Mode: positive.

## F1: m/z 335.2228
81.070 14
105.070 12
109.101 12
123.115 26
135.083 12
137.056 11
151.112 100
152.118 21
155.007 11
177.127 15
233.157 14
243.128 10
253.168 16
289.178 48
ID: Ion formula probably C20H31O4+. A better scan would help confirm this. tR 7.9 min.

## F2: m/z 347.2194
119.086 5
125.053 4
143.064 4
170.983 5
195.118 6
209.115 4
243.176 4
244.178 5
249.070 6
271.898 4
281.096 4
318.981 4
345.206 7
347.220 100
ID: Small ions: 119.086 C9H11+. tR 7.2 min.

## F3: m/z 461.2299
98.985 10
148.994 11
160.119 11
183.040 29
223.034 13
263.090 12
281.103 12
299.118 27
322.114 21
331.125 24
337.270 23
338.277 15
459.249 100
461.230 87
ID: No annotation. tR 8.4 min.

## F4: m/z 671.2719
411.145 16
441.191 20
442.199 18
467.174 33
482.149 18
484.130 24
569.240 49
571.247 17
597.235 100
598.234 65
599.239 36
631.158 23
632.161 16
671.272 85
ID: Tentative formulas, best first: C39H40N2NaO7+, score 0.10. tR 8.7 min.

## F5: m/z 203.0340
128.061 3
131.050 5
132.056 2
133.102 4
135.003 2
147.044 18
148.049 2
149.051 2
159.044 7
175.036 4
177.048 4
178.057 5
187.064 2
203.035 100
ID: Fragment formulas: 159.044 C10H7O2+, 147.044 C9H7O2+. [M+H]+ of C11H6O4; probably Bergaptol, O=c1ccc2c(O)c3ccoc3cc2o1 or a near isomer. tR 8.6 min.

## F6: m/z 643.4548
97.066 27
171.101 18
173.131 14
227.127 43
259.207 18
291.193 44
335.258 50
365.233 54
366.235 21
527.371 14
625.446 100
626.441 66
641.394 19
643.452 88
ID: Small ions: 171.101 C9H15O3+. tR 10.1 min.

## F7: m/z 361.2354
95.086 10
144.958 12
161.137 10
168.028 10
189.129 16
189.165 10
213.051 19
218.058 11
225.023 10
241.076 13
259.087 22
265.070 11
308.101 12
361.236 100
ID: Ion formula probably C20H34NaO4+. A better scan would help confirm this. tR 8.6 min.

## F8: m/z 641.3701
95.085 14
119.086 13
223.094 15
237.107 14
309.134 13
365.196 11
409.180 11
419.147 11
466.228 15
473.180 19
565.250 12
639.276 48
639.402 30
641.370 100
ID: Small ions: 95.085 C7H11+. tR 9.6 min.

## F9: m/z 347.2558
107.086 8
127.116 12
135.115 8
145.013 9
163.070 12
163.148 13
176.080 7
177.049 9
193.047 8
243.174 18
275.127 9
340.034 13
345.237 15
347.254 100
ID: Small ions: 163.148 C12H19+, 145.013 C5H5O5+, 107.086 C8H11+. tR 9.0 min.

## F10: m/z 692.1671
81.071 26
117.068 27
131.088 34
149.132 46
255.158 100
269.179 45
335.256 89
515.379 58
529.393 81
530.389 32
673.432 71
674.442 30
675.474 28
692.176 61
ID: Unknown. tR 9.7 min.

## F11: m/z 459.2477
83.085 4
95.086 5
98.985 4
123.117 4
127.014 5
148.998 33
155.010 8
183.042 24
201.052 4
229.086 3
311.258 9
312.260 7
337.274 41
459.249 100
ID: C21H41NaO7P+; most likely C21H41O7P as [M+Na]+. No structure assigned. A better scan would help confirm this. Confidence 0.88. tR 8.1 min.
Possible structures for C21H41O7P [M+Na]+ (probability): CCCCCCC=CCCCCCCCC(=O)OCC(O)COP(=O)(O)OCC (in silico), p=10%; CCCCCCC=CCCCCCCCC(=O)OCC(O)COP(=O)(OC)OC (in silico), p=5%; other, p=85%

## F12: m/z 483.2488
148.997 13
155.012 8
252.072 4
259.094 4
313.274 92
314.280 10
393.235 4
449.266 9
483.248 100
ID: Ion formula probably C23H41NaO7P+. Another ion of the same compound would help confirm this. Confidence 0.69. tR 7.5 min.

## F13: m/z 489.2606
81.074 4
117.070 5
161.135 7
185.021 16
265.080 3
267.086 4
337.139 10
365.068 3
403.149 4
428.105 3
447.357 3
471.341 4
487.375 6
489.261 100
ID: Small ions: 117.070 C9H9+. tR 9.6 min.

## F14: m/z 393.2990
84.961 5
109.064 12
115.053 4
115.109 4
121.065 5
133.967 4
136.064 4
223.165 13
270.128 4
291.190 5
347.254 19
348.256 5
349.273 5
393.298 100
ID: Ion formula probably C24H41O4+. A better scan would help confirm this. tR 7.9 min.

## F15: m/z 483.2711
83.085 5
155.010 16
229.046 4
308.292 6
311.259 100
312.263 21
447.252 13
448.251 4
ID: C22H44O9P+; most likely C22H43O9P as [M+H]+. No structure assigned. Confidence 0.97. tR 7.2 min.

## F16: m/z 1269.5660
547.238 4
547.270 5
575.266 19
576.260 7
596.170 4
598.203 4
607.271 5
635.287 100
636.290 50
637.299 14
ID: Ion formula probably C74H77N8O12+. Another ion of the same compound would help confirm this. Much of the strong signal is not assigned to this ion. tR 10.4 min.

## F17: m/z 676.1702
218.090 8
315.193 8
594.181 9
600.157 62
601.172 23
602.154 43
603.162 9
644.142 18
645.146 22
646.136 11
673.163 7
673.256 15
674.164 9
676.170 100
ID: Precursor loses CH4O to 644.142. tR 10.0 min.

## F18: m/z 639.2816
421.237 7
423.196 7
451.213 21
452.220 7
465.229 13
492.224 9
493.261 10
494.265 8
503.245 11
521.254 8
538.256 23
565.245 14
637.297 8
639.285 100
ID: Tentative formulas, best first: C36H39N4O7+, score 0.12. tR 9.7 min.

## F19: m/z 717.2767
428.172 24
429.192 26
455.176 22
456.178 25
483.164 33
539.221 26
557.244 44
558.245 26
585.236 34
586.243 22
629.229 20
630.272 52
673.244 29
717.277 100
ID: Tentative formulas, best first: C37H41N4O11+, score 0.13. Precursor loses C5H8O4 to 585.236. tR 9.0 min.

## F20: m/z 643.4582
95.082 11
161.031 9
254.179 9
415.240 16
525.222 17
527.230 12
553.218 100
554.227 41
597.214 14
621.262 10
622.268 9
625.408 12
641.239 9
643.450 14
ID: Ion formula probably C39H63O7+. A better scan would help confirm this. Much of the strong signal is not assigned to this ion. tR 9.2 min.

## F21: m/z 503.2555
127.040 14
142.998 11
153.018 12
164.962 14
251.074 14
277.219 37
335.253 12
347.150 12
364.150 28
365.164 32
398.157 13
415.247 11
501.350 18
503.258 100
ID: Small ions: 142.998 C5H3O5+. tR 9.1 min.

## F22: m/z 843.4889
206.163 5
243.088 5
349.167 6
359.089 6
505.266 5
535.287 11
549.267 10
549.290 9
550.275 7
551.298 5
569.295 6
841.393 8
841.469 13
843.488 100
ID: Ion formula probably C45H72NaO13+. A better scan would help confirm this. tR 8.5 min.

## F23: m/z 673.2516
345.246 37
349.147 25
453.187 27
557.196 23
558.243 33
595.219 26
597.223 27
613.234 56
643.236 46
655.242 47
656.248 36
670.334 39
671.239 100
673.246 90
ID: Precursor loses H2O to 655.242, C12H20O10 to 349.147. tR 7.8 min.

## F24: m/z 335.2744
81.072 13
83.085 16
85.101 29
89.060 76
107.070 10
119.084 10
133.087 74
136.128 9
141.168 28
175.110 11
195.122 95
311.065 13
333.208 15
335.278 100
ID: Small ions: 107.070 C4H11O3+, 89.060 C4H9O2+, 85.101 C6H13+. Possible markers: 89.060 (polyethylene glycol unit). tR 7.0 min.

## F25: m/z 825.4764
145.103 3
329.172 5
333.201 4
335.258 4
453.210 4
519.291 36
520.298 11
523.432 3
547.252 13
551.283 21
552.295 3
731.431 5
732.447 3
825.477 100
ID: Ion formula probably C45H70NaO12+. Confidence 0.58. tR 9.8 min.
Possible structures for C45H70O12 [M+Na]+ (probability): arabidopside B, CCC=CCC1C(=O)C=CC1CCCCCCCC(=O)OCC(COC1OC(CO)C(O)C(O)C1O)OC(=O)CCCCCCCC1C=CC(=O)C1CC=CCC, p=31%; other, p=69%

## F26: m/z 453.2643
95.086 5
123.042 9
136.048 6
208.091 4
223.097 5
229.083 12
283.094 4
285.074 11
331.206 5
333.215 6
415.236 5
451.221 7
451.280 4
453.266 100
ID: Ion formula probably C28H37O5+. A better scan would help confirm this. tR 9.2 min.

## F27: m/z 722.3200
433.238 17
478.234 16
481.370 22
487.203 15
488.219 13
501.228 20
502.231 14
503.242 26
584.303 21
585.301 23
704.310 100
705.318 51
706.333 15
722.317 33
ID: Tentative formulas, best first: C40H49KN3O7+, score 0.15; C39H49ClN3O8+, score 0.11. Precursor loses H2O to 704.310. tR 9.2 min.

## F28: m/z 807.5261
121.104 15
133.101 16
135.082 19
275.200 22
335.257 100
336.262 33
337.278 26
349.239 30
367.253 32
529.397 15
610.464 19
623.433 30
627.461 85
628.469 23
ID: Precursor loses C6H12O6 to 627.461. Small ions: 133.101 C10H13+. tR 9.7 min.

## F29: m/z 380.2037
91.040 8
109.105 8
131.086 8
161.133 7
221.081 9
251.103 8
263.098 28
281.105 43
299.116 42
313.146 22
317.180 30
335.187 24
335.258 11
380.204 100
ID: Small ions: 161.133 C12H17+, 131.086 C10H11+, 91.040 C3H7O3+. tR 9.3 min.

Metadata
Organism or sample type: Citrus sinensis
Acquired on: maXis 4G
Preparation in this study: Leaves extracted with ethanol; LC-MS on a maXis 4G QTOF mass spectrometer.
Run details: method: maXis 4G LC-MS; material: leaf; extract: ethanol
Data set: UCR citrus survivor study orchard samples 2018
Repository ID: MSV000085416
